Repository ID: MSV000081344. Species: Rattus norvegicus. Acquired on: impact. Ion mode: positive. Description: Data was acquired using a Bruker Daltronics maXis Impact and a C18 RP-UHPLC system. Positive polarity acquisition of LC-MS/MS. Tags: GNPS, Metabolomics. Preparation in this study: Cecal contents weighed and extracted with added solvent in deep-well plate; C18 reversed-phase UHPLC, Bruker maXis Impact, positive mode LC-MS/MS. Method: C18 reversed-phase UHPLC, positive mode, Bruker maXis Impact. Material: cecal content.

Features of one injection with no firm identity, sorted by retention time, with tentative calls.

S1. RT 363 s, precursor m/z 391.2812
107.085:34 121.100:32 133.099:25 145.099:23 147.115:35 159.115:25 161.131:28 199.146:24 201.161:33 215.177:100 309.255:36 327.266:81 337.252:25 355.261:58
Likely formula C24H38O4 ([M+H]+, ion C24H39O4+). Likely class: Steroids and steroid derivatives. A better scan would help confirm this. (p = 0.75).
Possible structures for C24H38O4 [M+H]+ (probability): CC(CCC(=O)O)C1CCC2C3CC(=O)C4CC(O)CCC4(C)C3CCC12C: 0.08; 3beta,7beta-Dihydroxychol-5-en-24-oic Acid, CC(CCC(=O)O)C1CCC2C3C(O)C=C4CC(O)CCC4(C)C3CCC12C: 0.05; something else: 0.87
Annotated peaks: 355.261 = C24H35O2+ (2 H2O lost); 337.252 = C24H33O+ (3 H2O lost); 327.266 = C23H35O+ (CH2O2 + H2O lost); 309.255 = C23H33+ (CH6O4 lost); 215.177 = C16H23+; 201.161 = C15H21+; 199.146 = C15H19+; 161.131 = C12H17+; 159.115 = C12H15+; 147.115 = C11H15+; 145.099 = C11H13+; 133.099 = C10H13+; 121.100 = C9H13+; 107.085 = C8H11+

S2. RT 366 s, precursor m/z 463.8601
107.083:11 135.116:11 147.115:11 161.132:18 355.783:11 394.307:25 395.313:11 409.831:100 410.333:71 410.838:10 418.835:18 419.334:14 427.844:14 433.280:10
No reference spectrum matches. No formula scored well. Losses from the precursor: CH3NO to 418.835, 3 H2O to 409.831.

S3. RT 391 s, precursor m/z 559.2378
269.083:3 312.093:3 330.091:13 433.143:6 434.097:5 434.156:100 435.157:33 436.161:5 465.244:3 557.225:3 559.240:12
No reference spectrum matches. Ranked ion formulas (unconfirmed): C30H36N2NaO7+ (93% of fragment height).

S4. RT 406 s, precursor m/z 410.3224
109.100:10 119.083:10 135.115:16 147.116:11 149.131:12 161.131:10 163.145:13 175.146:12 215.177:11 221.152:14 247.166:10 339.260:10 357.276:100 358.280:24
Tentatively ChenoDeoxyCholic acid, CC(CCC(=O)O)C1CCC2C3C(O)CC4CC(O)CCC4(C)C3CCC12C or a related isomer (C24H40O4, [M+NH4]+). (p = 0.58).
Possible structures for C24H40O4 [M+NH4]+ (probability): Deoxycholic acid, CC(CCC(=O)O)C1CCC2C3CCC4CC(O)CCC4(C)C3CC(O)C12C: 0.11; ChenoDeoxyCholic acid, CC(CCC(=O)O)C1CCC2C3C(O)CC4CC(O)CCC4(C)C3CCC12C: 0.04; Hyodeoxycholic acid, CC(CCC(=O)O)C1CCC2C3CC(O)C4CC(O)CCC4(C)C3CCC12C: 0.04; Avideoxycholic acid, CC(CCC(=O)O)C1C(O)CC2C3CCC4CC(O)CCC4(C)C3CCC21C: 0.03; something else: 0.78
Annotated peaks: 357.276 = C24H37O2+ (2 H2O + NH3 lost); 221.152 = C14H21O2+; 215.177 = C16H23+; 175.146 = C13H19+; 161.131 = C12H17+; 149.131 = C11H17+; 147.116 = C11H15+; 135.115 = C10H15+; 119.083 = C9H11+; 109.100 = C8H13+

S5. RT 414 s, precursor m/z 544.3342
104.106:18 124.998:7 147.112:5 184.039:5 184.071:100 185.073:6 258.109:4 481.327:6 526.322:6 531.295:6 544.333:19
Probably LPC 20:4, C28H50NO7P, as [M+H]+. (p = 0.88).
Annotated peaks: 544.333 = precursor; 526.322 = C28H49NO6P+ (H2O lost); 184.071 = C5H15NO4P+; 184.039 = C11H6NO2+; 124.998 = C2H6O4P+; 104.106 = C5H14NO+

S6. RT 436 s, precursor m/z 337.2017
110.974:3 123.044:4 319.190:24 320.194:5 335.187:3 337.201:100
Ion formula probably C19H30ClN2O+. A better scan would help confirm this. (p = 0.73).
Possible structures for C19H29ClN2O [M+H]+ (probability): CN1CCN(CC(c2cccc(Cl)c2)C2(O)CCCCC2)CC1: 0.27; something else: 0.73
Annotated peaks: 337.201 = precursor; 319.190 = C19H28ClN2+ (H2O lost); 110.974 = C4ClN2+

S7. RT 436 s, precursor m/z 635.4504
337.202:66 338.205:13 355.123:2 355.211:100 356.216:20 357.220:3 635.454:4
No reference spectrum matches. Ranked ion formulas (unconfirmed): C37H63O8+ (90% of fragment height).

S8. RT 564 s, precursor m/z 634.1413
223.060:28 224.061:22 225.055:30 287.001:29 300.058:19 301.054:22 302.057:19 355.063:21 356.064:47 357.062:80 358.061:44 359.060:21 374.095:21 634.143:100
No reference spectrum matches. Ranked ion formulas (unconfirmed): C28H28NO16+ (96% of fragment height).

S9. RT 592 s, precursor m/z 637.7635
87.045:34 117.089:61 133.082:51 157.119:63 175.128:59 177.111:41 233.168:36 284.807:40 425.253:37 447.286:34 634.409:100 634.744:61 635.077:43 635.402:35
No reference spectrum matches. No formula scored well. By mass alone: 87.045 C4H7O2+.

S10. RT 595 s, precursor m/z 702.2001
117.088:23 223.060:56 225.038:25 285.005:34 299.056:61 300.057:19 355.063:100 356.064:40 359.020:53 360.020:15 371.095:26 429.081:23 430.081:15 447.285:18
Reads as siloxane background ion. (p = 0.95)

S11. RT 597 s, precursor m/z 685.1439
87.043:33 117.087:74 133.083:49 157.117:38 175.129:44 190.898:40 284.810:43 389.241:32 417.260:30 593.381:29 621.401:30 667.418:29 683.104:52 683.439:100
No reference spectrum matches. No formula scored well. By mass alone: 87.043 C4H7O2+.

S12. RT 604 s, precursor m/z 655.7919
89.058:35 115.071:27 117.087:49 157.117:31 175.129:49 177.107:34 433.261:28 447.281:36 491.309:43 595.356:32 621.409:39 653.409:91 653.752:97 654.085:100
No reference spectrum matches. No formula scored well. By mass alone: 89.058 C4H9O2+.

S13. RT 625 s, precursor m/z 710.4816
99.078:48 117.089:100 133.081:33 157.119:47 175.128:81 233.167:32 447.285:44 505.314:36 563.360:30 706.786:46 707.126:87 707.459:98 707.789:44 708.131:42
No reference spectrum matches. No formula scored well.

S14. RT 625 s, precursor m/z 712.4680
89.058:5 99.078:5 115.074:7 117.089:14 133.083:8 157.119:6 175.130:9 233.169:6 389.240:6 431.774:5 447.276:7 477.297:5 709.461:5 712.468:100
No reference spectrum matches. No formula scored well. By mass alone: 89.058 C4H9O2+.

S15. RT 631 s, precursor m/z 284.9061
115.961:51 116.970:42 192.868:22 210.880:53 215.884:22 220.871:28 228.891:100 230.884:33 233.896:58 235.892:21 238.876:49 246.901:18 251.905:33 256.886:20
Reads as inorganic or metal-containing ion. (p = 0.80)
